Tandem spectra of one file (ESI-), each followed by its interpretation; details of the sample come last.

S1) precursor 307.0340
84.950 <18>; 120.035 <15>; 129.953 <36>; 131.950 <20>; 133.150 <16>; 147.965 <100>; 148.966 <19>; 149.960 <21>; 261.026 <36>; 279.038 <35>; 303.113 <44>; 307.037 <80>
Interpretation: Likely inorganic or metal-containing ion. RT 3.2 min. Collision energy 40.

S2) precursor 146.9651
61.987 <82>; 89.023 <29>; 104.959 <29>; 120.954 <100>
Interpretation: Likely inorganic or metal-containing ion. RT 3.2 min. Collision energy 40.

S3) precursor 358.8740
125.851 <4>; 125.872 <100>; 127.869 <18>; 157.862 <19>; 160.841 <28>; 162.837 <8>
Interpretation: Likely inorganic or metal-containing ion. RT 3.2 min. Collision energy 40.

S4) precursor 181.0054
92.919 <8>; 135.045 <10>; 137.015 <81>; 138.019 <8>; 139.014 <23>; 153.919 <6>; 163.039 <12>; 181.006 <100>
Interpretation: Mass differences fit CO2 to 137.015. Ranked ion formulas (unconfirmed): C9H6ClO2- (31% of fragment height). RT 3.2 min. Collision energy 40.

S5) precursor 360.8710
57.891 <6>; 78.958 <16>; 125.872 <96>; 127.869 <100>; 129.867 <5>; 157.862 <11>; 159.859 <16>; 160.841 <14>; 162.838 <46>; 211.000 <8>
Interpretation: Likely inorganic or metal-containing ion. RT 3.2 min. Collision energy 40.

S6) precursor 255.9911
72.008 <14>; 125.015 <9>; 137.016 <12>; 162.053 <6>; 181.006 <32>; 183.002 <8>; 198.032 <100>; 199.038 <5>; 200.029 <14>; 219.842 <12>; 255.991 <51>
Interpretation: Likely inorganic or metal-containing ion. A better scan would help confirm this. RT 3.2 min. Collision energy 40.

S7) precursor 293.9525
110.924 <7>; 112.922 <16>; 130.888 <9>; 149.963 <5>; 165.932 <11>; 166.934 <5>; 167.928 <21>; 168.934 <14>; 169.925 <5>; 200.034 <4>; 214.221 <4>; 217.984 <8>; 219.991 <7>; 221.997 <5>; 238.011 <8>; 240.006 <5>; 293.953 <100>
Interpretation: Likely inorganic or metal-containing ion. RT 3.2 min. Collision energy 40.

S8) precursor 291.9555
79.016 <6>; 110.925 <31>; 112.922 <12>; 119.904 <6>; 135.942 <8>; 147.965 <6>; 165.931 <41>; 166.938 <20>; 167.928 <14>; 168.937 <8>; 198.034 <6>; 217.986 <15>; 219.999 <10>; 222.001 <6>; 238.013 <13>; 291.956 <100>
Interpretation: Likely inorganic or metal-containing ion. RT 3.3 min. Collision energy 40.

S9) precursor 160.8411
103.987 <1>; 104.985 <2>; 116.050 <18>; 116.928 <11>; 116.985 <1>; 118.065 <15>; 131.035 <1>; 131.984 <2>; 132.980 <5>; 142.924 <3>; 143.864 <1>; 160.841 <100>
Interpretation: Likely inorganic or metal-containing ion. RT 3.3 min. Collision energy 40.

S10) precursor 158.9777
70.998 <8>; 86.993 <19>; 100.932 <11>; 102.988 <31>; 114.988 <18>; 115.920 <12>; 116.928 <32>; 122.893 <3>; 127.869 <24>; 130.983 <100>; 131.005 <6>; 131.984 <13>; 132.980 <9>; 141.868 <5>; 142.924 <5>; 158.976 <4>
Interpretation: Mass differences fit CO to 130.983, CO2 to 114.988. RT 3.3 min. Collision energy 40.

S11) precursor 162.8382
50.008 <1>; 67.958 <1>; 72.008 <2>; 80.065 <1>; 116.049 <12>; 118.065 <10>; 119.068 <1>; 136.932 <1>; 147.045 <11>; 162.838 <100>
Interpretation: Unassigned. RT 3.3 min. Collision energy 40.

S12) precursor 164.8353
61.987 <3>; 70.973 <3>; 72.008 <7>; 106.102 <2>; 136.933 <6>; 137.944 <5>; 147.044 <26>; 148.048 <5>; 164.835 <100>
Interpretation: Likely inorganic or metal-containing ion. A better scan would help confirm this. The spectrum may be mixed. RT 3.3 min. Collision energy 40.

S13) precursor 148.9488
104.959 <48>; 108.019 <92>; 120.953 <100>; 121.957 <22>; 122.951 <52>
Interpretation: Likely inorganic or metal-containing ion. RT 3.3 min. Collision energy 40.

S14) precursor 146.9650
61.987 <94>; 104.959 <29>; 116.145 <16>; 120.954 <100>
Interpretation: Likely inorganic or metal-containing ion. RT 3.3 min. Collision energy 40.

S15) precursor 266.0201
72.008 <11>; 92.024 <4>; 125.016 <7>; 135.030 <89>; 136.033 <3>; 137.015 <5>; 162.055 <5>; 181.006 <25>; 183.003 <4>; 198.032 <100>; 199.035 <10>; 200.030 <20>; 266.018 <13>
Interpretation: Composition C10H10ClNNaO4-; not identified further. Another ion of the same compound would help confirm this. RT 3.3 min. Collision energy 40.

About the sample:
Species: Homo sapiens
Mass spectrometer: Thermo Orbitrap Exploris 120
Study design: Whole blood metabolomics of patients with maple syrup urine disease (BCKDHA mutation), patients after liver transplantation, and healthy controls. The design compares disease and post-transplant groups with healthy controls in positive and negative ion modes.
Sample: material: whole blood; method: negative ion mode, C18; chromatography: Reversed phase; ACQUITY UPLC BEH C18 (100 x 2.1mm,1.7um)
Study: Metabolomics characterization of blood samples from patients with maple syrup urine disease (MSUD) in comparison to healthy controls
